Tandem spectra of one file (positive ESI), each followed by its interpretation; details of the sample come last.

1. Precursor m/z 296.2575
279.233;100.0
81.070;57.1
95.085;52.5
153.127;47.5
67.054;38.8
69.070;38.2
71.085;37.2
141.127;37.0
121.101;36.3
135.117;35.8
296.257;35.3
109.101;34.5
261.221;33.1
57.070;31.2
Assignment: Composition C18H34NO2+; not identified further. Elutes at 6.5 min.
Peak formulas, by exact mass: 57.070 = C4H9+; 67.054 = C5H7+; 69.070 = C5H9+; 71.085 = C5H11+; 81.070 = C6H9+; 95.085 = C7H11+; 109.101 = C8H13+ loss of C10H21NO2; 121.101 = C9H13+ loss of C9H21NO2; 135.117 = C10H15+ loss of C8H19NO2; 141.127 = C9H17O+ loss of C9H17NO; 153.127 = C10H17O+ loss of C8H17NO; 261.221 = C18H29O+ loss of H2O + NH3; 296.257 = C18H34NO2+ precursor

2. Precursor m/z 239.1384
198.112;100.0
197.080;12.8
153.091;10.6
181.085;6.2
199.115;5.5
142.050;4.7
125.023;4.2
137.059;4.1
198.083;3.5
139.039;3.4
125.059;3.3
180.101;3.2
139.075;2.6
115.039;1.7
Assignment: Tentative composition C12H19N2O3+. Elutes at 6.5 min.
Peak formulas, by exact mass: 125.023 = C6H5O3+ loss of C6H14N2; 137.059 = C8H9O2+ loss of C4H10N2O; 142.050 = C6H8NO3+ loss of C6H11N; 153.091 = C9H13O2+ loss of C3H6N2O; 181.085 = C10H13O3+ loss of C2H6N2; 198.112 = C10H16NO3+ loss of C2H3N

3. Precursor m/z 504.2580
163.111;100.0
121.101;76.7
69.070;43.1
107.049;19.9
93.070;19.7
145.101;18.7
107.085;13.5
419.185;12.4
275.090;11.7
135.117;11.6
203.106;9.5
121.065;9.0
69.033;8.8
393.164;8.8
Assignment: Tentative composition C27H38NO8+. This ion alone may not settle the call. Elutes at 6.5 min.
Peak formulas, by exact mass: 69.033 = C4H5O+; 69.070 = C5H9+; 93.070 = C7H9+; 107.049 = C7H7O+; 107.085 = C8H11+; 121.065 = C8H9O+; 121.101 = C9H13+; 135.117 = C10H15+; 145.101 = C11H13+; 163.111 = C11H15O+; 203.106 = C13H15O2+; 275.090 = C15H15O5+; 419.185 = C26H27O5+ loss of CH11NO3

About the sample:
Organism: Alternaria
Instrument: Q Exactive
Preparation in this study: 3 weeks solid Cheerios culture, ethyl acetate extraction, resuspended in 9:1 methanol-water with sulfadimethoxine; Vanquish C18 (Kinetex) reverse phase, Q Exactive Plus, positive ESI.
Sample: method: C18 reverse phase, positive ESI, Q Exactive; extract: ethyl acetate; time: 3 weeks; material: fungal culture extract
Project: Chemical and Genetic Fungal Diversity
Accession: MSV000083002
